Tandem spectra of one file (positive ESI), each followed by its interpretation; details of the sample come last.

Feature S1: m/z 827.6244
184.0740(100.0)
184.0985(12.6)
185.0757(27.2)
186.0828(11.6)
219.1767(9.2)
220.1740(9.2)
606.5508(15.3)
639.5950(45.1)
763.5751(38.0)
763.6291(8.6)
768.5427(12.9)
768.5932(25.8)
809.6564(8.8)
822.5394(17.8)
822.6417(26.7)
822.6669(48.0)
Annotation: Tentatively the lipid PC 38:4 (C46H84NO8P, [M+NH4]+). Another ion of the same compound would help confirm this. Observed at 7.5 min.
Peak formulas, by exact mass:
- 184.0740 C5H15NO4P+
- 763.5751 C44H80N2O6P+
- 768.5932 C44H83NO7P+

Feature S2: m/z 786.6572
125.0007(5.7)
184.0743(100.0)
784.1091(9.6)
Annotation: Likely the lipid SM 40:2;O2 (C45H89N2O6P, [M+H]+). What was isolated is the M+1 isotope of that ion. Observed at 6.8 min.

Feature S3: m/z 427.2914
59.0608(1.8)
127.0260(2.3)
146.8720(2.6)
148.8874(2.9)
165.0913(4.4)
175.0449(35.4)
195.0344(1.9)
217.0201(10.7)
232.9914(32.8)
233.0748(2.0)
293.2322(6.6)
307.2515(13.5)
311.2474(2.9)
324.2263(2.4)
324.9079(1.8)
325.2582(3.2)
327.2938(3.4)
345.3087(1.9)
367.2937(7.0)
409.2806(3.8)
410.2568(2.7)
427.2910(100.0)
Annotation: Precursor loses H2O to 409.2806. By mass alone: 59.0608 C2H7N2+. Observed at 3.2 min.

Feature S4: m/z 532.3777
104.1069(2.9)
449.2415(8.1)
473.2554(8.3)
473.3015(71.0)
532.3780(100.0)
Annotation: C26H56NNaO6P+; most likely C26H56NO6P as [M+Na]+. No structure assigned. Class: Glycerophospholipids. A better scan would help confirm this. Observed at 2.9 min.
Peak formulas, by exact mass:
- 104.1069 C5H14NO+
- 473.3015 C23H47NaO6P+
- 532.3780 precursor

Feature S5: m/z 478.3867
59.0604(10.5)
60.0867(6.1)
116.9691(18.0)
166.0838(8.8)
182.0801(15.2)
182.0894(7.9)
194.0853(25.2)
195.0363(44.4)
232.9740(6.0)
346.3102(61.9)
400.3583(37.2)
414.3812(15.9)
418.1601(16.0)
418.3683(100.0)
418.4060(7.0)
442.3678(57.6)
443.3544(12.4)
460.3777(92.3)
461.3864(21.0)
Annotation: Precursor loses H2O to 460.3777. By mass alone: 59.0604 C2H7N2+. Observed at 2.8 min.

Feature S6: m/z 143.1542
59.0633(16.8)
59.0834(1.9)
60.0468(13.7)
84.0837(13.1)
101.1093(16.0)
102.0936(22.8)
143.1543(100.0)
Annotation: Best ion formula, uncertain: C8H19N2+. This spectrum alone may not be enough to confirm it. Observed at 7.5 min.

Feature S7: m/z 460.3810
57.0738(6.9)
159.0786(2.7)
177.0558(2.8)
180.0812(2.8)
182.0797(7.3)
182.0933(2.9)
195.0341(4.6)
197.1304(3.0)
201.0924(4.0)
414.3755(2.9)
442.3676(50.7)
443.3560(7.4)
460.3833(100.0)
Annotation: Precursor loses NH3 to 443.3560. Formula candidates: C29H50NO3+, score 0.92. Top candidate: [M+H]+ of C29H49NO3. Assuming C29H50NO3+: peaks explained: 442.3676 C29H48NO2+, 414.3755 C28H48NO+, 201.0924 C13H13O2+, 180.0812 C13H10N+, 177.0558 C10H9O3+. Observed at 4.9 min.

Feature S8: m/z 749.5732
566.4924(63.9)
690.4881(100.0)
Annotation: Formula candidates: C48H77O6+, score 0.23. Observed at 5.5 min.

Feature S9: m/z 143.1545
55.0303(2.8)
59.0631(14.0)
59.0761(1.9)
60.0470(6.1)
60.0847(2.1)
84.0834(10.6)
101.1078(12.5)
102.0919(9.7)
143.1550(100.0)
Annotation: Best ion formula, uncertain: C8H19N2+. This spectrum alone may not be enough to confirm it. Observed at 2.8 min.

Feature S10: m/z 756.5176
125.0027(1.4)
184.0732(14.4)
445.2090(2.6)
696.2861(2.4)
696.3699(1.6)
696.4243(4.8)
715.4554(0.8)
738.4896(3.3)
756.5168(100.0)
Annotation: Tentatively the lipid PS O-35:4 (C41H74NO9P, [M+H]+). Observed at 3.9 min.

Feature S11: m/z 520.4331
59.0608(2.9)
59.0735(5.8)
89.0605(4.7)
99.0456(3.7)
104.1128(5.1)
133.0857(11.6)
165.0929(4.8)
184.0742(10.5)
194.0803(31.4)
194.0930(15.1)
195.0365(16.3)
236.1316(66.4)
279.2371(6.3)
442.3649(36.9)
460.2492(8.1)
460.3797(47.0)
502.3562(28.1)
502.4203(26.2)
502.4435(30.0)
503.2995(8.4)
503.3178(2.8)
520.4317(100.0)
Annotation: Precursor loses H2O to 502.4203. By mass alone: 89.0605 C4H9O2+. Observed at 4.2 min.

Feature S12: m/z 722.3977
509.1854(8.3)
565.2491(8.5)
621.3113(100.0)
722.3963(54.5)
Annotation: Formula candidates: C34H60NO15+, score 0.53. Assuming C34H60NO15+: fragments: 621.3113 C29H49O14+, 565.2491 C25H41O14+, 509.1854 C21H33O14+. Observed at 4.7 min.

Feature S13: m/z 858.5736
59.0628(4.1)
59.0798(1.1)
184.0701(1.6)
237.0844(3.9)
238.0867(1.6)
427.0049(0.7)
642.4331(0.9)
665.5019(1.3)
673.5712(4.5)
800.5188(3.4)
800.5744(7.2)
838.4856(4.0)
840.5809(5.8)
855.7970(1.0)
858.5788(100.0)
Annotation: Best ion formula, uncertain: C50H76N5O7+. Another ion of the same compound would help confirm this. Observed at 5.3 min.
Peak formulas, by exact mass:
- 237.0844 C6H13N4O6+
- 673.5712 C45H73N2O2+
- 800.5188 C48H70N3O7+
- 800.5744 C48H74N5O5+
- 858.5788 precursor

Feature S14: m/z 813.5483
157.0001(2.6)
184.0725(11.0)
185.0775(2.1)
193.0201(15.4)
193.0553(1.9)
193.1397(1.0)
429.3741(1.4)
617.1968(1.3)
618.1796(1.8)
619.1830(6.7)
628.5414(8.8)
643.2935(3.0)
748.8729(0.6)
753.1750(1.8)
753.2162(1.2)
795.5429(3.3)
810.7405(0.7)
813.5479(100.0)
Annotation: Best ion formula, uncertain: C44H79NO10P+. What was isolated is the M+1 isotope of that ion. Observed at 4.7 min.

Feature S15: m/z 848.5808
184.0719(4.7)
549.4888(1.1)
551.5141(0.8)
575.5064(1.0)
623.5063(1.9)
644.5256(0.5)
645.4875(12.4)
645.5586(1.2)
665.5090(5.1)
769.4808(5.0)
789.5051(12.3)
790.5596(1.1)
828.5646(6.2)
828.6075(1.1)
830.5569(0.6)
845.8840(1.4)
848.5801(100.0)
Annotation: Likely the lipid PC 38:4;O (C46H84NO9P, [M+Na]+). Observed at 6.0 min.
Peak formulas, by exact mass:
- 575.5064 C37H67O4+
- 789.5051 C43H75NaO9P+
- 848.5801 precursor

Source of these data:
Study organism: Homo sapiens/Rattus norvegicus
Method: QTOF positive mode
Dataset: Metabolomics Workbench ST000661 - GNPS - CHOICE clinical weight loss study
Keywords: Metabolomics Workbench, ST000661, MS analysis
